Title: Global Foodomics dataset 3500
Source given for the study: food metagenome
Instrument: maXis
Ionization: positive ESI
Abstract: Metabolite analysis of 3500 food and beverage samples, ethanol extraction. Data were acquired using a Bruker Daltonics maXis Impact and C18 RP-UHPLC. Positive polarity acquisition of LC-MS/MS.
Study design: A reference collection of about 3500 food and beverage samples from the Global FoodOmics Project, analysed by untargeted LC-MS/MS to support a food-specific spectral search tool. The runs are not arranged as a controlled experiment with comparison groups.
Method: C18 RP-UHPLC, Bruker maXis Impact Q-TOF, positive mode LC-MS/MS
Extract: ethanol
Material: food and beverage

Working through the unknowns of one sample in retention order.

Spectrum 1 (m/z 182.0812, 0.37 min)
91.0550 <100> [C7H7+ benzyl/tropylium] 92.0598 <7> 95.0499 <48> [C6H7O+ (piece *c1ccc(O)cc1)] 107.0490 <28> [C7H7O+ hydroxybenzyl] 109.0616 <8> 118.0641 <13> 119.0497 <61> [C8H7O+ loss of CH5NO2] 120.0505 <6> 123.0451 <49> [C7H7O2+ loss of C2H5NO] 123.0909 <8>
124.0454 <6> 127.0609 <34> 136.0757 <96> [C8H10NO+ tyrosine immonium] 137.0791 <9> 139.0522 <5> 147.0429 <8> 153.0403 <48> 163.0864 <73>
Annotation: [M+H]+ of C9H11NO3, probably Tyrosine, NC(Cc1ccc(O)cc1)C(=O)O. Class: Carboxylic acids and derivatives.
Ranked candidates for C9H11NO3 [M+H]+: Tyrosine, NC(Cc1ccc(O)cc1)C(=O)O: 86% | something else: 14%

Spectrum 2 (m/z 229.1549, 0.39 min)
70.0671 <9> 96.0830 <5> 100.0772 <2> 109.0758 <2> 110.0713 <7> 114.0563 <11> 114.0926 <4> 121.0766 <11> [C7H9N2+] 122.0736 <2> 124.0752 <4> [C7H10NO+]
141.0239 <2> 142.0865 <100> [C7H12NO2+ loss of C4H9NO] 143.0888 <5> 149.0710 <15> [C8H9N2O+ loss of C3H12O2] 167.0848 <4> 170.0814 <3> 191.0832 <3> 229.1548 <69> [C11H21N2O3+ precursor]
Annotation: [M]+ of C11H21N2O3; best candidate, uncertain: Tmap, CC(C(=O)N1CCCC1C(=O)[O-])[N+](C)(C)C.
Ranked candidates: Tmap, CC(C(=O)N1CCCC1C(=O)[O-])[N+](C)(C)C as [M]+: 65% | C[N+](C)(C)CCC(=O)N1CCCC1C(=O)O as [M]+ (in silico): 3% | something else: 32%

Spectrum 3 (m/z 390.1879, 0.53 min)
84.0458 <36> 86.0977 <50> 102.0552 <27> [C4H8NO2+] 120.0805 <21> [C8H10N+] 129.0665 <19> [C5H9N2O2+] 130.0498 <30> [C5H8NO3+] 148.0605 <59> [C5H10NO4+] 152.1082 <11> [C9H14NO+] 166.0867 <11> [C9H12NO2+] 170.1162 <15>
197.1287 <47> [C10H17N2O2+] 215.1395 <100> [C10H19N2O3+] 216.1418 <10> 240.0974 <12> 241.0790 <19> 243.1327 <14> 259.0919 <27> 261.1445 <10> [C11H21N2O5+]
Annotation: Tentatively Glu-Leu-Glu, CC(C)CC(NC(=O)C(N)CCC(=O)O)C(=O)NC(CCC(=O)O)C(=O)O or a related isomer (C16H27N3O8, [M+H]+). Class: Polypeptides.
Ranked candidates for C16H27N3O8 [M+H]+: Glu-Leu-Glu, CC(C)CC(NC(=O)C(N)CCC(=O)O)C(=O)NC(CCC(=O)O)C(=O)O: 60% | Glu-Ile-Glu, CCC(C)C(NC(=O)C(N)CCC(=O)O)C(=O)NC(CCC(=O)O)C(=O)O: 4% | something else: 36%

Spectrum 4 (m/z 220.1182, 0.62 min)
70.0297 <1> 84.0808 <2> 90.0545 <3> 91.0555 <3> 93.0721 <4> 95.0488 <3> 96.0832 <1> 98.0237 <4> 103.0554 <22> [C8H7+] 113.0598 <2>
118.0654 <2> 120.0815 <100> [C8H10N+] 121.0838 <1> 124.0763 <10> [C7H10NO+ loss of C2H8O4] 132.0427 <1> 142.0867 <3> 184.0948 <2> 202.1037 <2>
Annotation: [M+H]+ of C9H17NO5, probably pantothenic acid, CC(C)(CO)C(O)C(=O)NCCC(=O)O.
Ranked candidates for C9H17NO5 [M+H]+: pantothenic acid, CC(C)(CO)C(O)C(=O)NCCC(=O)O: 88% | something else: 12%

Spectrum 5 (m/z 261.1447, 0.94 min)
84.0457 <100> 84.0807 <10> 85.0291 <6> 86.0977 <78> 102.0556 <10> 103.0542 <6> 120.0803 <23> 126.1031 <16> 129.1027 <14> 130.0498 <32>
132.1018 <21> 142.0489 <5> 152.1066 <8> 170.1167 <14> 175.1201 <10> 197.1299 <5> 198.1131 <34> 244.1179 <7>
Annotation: Ion formula C11H21N2O5+; adduct and structure open.

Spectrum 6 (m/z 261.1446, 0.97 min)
69.0751 <6> 84.0456 <100> 84.0833 <12> 86.0975 <70> [C5H12N+] 102.0555 <8> [C4H8NO2+] 103.0555 <8> 116.0700 <6> [C5H10NO2+] 120.0815 <28> [C8H10N+] 126.1017 <17> 129.1026 <16>
130.0496 <21> [C5H8NO3+] 132.1031 <15> [C6H14NO2+] 142.0496 <9> [C6H8NO3+] 158.0928 <8> 170.1156 <12> 175.1185 <14> 198.1133 <39> [C10H16NO3+ loss of CH5NO2] 244.1182 <7> [C11H18NO5+ loss of NH3]
Annotation: C11H21N2O5+; most likely C11H20N2O5 as [M+H]+. No structure assigned. Class: Carboxylic acids and derivatives. A better scan would help confirm this.
Ranked candidates for C11H20N2O5 [M+H]+: Glu-Leu, CC(C)CC(NC(=O)C(N)CCC(=O)O)C(=O)O: 45% | glutamylisoleucine, CCC(C)C(NC(=O)C(N)CCC(=O)O)C(=O)O: 4% | something else: 51%

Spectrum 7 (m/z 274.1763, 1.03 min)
72.0461 <8> 84.0458 <4> 86.0976 <43> [C5H12N+] 87.1001 <5> 114.0556 <100> [C5H8NO2+] 114.0921 <25> [C6H12NO+] 115.0604 <6> 115.0756 <11> [C6H11O2+] 120.0815 <12> [C8H10N+] 128.1067 <11> [C7H14NO+]
132.1024 <40> [C6H14NO2+] 140.1077 <13> [C8H14NO+] 143.0820 <41> [C6H11N2O2+] 157.1344 <28> [C8H17N2O+] 161.0917 <7> [C6H13N2O3+] 186.1114 <18> 203.1406 <18> 274.1772 <5> [C12H24N3O4+ precursor]
Annotation: C12H24N3O4+; most likely C12H23N3O4 as [M+H]+. No structure assigned.

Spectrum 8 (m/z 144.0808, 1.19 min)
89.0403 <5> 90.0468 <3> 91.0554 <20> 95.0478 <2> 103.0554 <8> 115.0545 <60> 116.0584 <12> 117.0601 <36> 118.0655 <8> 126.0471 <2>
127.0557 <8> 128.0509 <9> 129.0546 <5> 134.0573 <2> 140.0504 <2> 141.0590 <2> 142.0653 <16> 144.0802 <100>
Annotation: Ion formula C10H10N+; adduct and structure open. A better scan would help confirm this.

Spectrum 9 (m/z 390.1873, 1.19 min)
84.0456 <68> 86.0976 <28> [C5H12N+] 102.0552 <99> [C4H8NO2+] 129.0663 <29> [C5H9N2O2+] 130.0497 <11> [C5H8NO3+] 132.1019 <75> [C6H14NO2+] 136.0763 <15> [C8H10NO+] 144.0808 <22> [C10H10N+] 167.0818 <86> [C8H11N2O2+] 168.0664 <27> [C8H10NO3+]
186.0753 <11> 195.0770 <60> [C9H11N2O3+] 197.1287 <60> [C10H17N2O2+] 213.0877 <50> [C9H13N2O4+] 231.0970 <100> 241.0829 <24> [C10H13N2O5+] 243.1339 <64> [C11H19N2O4+] 259.0916 <10>
Annotation: Ion formula C16H28N3O8+; adduct and structure open.

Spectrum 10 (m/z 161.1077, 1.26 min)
91.0551 <5> [C7H7+ loss of C3H6N2] 103.0547 <4> [C8H7+ loss of C2H6N2] 115.0540 <16> [C9H7+ loss of CH6N2] 116.0567 <4> 117.0689 <18> 118.0681 <3> 127.0576 <2> 128.0522 <2> 132.0789 <1> 134.0586 <1>
142.0655 <3> 143.0733 <43> [C10H9N+•] 144.0809 <100> [C10H10N+ loss of NH3] 145.0836 <14> 146.0612 <2> 155.0616 <8> 156.0648 <1>
Annotation: [M+H]+ of C10H12N2, probably Tryptamine, NCCc1c[nH]c2ccccc12. Class: Indoles and derivatives.
Ranked candidates for C10H12N2 [M+H]+: Tryptamine, NCCc1c[nH]c2ccccc12: 83% | something else: 17%

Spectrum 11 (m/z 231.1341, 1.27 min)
60.0490 <4> 70.0646 <3> 72.0457 <32> 72.0816 <26> [C4H10N+] 98.0592 <4> 113.0054 <3> 114.0562 <100> [C5H8NO2+] 118.0666 <3> 118.0866 <14> [C5H12NO2+] 126.0929 <13>
143.1204 <3> 160.0897 <4> 174.1071 <9> 175.1120 <3> 189.1210 <4>
Annotation: Tentative composition C10H19N2O4+. The call may need more than this one scan.
Ranked candidates for C10H18N2O4 [M+H]+: N,N'-Diacetyl-lysine, CC(=O)NCCCCC(NC(C)=O)C(=O)O: 41% | something else: 59%

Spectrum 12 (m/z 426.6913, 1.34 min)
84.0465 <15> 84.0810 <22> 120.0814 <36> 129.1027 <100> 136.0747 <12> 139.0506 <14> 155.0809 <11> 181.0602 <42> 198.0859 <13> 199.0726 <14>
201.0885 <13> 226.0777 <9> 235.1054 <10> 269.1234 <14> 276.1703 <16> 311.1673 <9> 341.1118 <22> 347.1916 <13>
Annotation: Fragments with one fitting formula: 139.0506 C6H7N2O2+, 120.0814 C8H10N+, 84.0810 C5H10N+. Commonly read as 120.0814 (phenylalanine immonium), 84.0810 (lysine or pipecolate immonium), though other structures fit.

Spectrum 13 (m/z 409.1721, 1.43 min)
84.0451 <18> [C4H6NO+] 102.0563 <58> 120.0812 <100> [C8H10N+] 136.0397 <42> [C7H6NO2+] 136.0758 <20> [C8H10NO+] 139.0506 <32> [C6H7N2O2+] 157.0615 <53> [C6H9N2O3+] 166.0866 <73> [C9H12NO2+] 171.0772 <28> [C7H11N2O3+] 176.0703 <65> [C10H10NO2+]
181.0614 <27> [C8H9N2O3+] 182.0812 <24> [C9H12NO3+] 185.0565 <22> [C7H9N2O4+] 186.0918 <34> [C12H12NO+] 199.0709 <49> [C8H11N2O4+] 216.0970 <54> 277.1178 <24> [C14H17N2O4+] 311.1017 <47> [C14H17NO7+•]
Annotation: [M+H]+ of C18H24N4O7; probably Asn-Glu-Phe, NC(=O)CC(N)C(=O)NC(CCC(=O)O)C(=O)NC(Cc1ccccc1)C(=O)O or a near isomer.
Ranked candidates for C18H24N4O7 [M+H]+: Asn-Glu-Phe, NC(=O)CC(N)C(=O)NC(CCC(=O)O)C(=O)NC(Cc1ccccc1)C(=O)O: 70% | something else: 30%

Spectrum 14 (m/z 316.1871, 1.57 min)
84.0459 <32> 84.0816 <41> [C5H10N+] 86.0975 <91> [C5H12N+] 102.0554 <66> [C4H8NO2+] 129.0649 <19> 129.1022 <66> 130.0859 <100> [C6H12NO2+] 147.1121 <86> 167.0825 <30> [C8H11N2O2+] 168.0649 <22>
195.0780 <22> 197.1279 <12> 213.0886 <24> 215.1391 <31> [C10H19N2O3+] 231.0962 <65> 241.0807 <15> 259.0922 <35> 260.1963 <25>
Annotation: Tentative composition C14H26N3O5+. Another ion of the same compound would help confirm this.

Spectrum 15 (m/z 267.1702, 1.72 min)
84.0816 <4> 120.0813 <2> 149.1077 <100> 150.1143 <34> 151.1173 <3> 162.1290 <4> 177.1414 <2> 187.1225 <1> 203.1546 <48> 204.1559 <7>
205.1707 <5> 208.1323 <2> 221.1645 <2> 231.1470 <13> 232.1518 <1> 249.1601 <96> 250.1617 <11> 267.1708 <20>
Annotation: Candidate ion formulas, none certain: C14H23N2O3+ 0.96. Top candidate: [M+H]+ of C14H22N2O3. Under C14H23N2O3+: assigned ions: 249.1601 C14H21N2O2+, 205.1707 C13H21N2+, 203.1546 C13H19N2+, 162.1290 C11H16N+, 149.1077 C9H13N2+. Losses from the precursor: H2O to 249.1601, CH2O2 + H2O to 203.1546.
